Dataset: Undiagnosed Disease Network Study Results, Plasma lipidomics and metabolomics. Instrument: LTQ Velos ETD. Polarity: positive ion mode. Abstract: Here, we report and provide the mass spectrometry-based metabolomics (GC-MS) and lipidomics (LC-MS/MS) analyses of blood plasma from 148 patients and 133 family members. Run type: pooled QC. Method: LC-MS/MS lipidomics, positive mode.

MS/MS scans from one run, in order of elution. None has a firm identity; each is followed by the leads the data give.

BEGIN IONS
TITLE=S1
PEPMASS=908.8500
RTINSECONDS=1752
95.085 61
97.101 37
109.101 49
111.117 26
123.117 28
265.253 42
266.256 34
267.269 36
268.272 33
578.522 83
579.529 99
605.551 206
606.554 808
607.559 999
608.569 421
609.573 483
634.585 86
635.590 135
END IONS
Ion formula probably C57H112NO6+. The selected precursor is its M+2 isotope peak.

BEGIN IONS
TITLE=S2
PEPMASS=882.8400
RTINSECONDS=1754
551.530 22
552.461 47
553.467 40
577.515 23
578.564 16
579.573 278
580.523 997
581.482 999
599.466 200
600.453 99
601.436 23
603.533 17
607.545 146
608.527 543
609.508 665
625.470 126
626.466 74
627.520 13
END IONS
Ion formula probably C55H110NO6+. The selected precursor is its M+2 isotope peak.

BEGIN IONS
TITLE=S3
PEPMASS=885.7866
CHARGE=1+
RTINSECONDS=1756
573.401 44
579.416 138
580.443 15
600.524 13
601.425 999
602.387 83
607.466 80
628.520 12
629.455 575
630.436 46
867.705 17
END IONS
The ion is C55H106NaO6+. A better scan would help confirm this. Much of the strong signal is not assigned to this ion.

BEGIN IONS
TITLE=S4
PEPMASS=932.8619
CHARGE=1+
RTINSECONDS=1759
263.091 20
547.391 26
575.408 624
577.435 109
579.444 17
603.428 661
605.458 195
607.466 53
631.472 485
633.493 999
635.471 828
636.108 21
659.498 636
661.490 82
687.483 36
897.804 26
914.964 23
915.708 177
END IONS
Ion formula probably C59H114NO6+. Much of the strong signal is not assigned to this ion.

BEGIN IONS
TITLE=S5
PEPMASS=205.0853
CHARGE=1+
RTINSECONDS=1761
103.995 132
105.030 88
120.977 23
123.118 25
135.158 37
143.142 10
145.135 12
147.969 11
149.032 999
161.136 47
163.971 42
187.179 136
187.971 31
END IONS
Ion formula probably C12H13O3+. A better scan would help confirm this. Much of the strong signal is not assigned to this ion.

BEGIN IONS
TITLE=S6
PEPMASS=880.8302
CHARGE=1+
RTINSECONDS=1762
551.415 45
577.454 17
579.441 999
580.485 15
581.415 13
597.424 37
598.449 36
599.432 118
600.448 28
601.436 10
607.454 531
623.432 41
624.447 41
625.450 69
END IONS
Ion formula probably C55H110NO6+. Much of the strong signal is not assigned to this ion.

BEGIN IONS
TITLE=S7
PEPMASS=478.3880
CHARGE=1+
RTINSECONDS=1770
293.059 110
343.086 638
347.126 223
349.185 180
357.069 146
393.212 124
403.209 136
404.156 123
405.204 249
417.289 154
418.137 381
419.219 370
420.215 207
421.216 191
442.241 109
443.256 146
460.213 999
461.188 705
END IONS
Ion formula probably C29H52NO4+. Much of the strong signal is not assigned to this ion.

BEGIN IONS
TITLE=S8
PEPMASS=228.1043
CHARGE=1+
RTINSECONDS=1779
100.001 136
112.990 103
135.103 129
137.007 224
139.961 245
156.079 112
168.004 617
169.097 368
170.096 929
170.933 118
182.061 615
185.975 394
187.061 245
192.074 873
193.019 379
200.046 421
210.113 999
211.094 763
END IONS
Formula: undetermined. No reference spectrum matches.

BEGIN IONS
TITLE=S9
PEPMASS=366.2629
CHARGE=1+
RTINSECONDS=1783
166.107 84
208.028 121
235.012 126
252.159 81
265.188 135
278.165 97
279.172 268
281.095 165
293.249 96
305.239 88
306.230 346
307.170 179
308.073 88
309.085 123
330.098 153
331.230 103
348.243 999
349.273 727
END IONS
Ion formula probably C21H36NO4+. Much of the strong signal is not assigned to this ion.

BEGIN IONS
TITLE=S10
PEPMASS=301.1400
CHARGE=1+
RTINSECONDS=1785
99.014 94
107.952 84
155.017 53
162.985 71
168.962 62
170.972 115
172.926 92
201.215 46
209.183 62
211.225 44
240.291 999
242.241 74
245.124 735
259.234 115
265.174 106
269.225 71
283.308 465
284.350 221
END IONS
Ion formula probably C16H22NaO4+. A better scan would help confirm this.

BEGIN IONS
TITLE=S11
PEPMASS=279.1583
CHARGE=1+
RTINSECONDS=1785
100.855 12
149.023 999 C8H5O3+
237.778 11
279.155 51
END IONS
C16H23O4+; most likely C16H22O4 as [M+H]+. No structure assigned. Class: Benzene and substituted derivatives.
Candidates for C16H22O4 [M+H]+, with the chance of each: Dibutyl phthalate, CCCCOC(=O)c1ccccc1C(=O)OCCCC (0.27) | Diisobutyl phthalate, CC(C)COC(=O)c1ccccc1C(=O)OCC(C)C (0.07) | Octyl hydrogen phthalate, CCCCCCCCOC(=O)c1ccccc1C(=O)O (0.07) | not listed (0.59)

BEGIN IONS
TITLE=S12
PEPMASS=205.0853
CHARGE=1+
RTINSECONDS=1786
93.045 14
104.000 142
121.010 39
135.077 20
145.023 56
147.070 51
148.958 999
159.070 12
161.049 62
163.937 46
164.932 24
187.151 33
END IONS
The ion is C12H13O3+. A better scan would help confirm this. Much of the strong signal is not assigned to this ion.

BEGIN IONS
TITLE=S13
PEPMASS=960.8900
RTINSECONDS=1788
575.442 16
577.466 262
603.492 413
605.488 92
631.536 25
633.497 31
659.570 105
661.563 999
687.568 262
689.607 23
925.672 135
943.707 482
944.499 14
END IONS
The ion is C61H118NO6+. A better scan would help confirm this. Much of the strong signal is not assigned to this ion.

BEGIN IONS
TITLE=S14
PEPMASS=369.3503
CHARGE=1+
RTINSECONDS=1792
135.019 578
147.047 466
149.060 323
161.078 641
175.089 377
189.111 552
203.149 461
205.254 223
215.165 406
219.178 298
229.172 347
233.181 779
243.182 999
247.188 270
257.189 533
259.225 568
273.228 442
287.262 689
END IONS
The ion is C27H45+. A better scan would help confirm this. Much of the strong signal is not assigned to this ion.

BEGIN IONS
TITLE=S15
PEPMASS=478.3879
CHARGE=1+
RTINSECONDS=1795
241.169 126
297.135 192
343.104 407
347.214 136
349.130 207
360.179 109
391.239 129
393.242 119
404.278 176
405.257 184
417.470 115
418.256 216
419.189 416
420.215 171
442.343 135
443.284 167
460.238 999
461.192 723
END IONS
Ion formula probably C29H52NO4+. Much of the strong signal is not assigned to this ion.
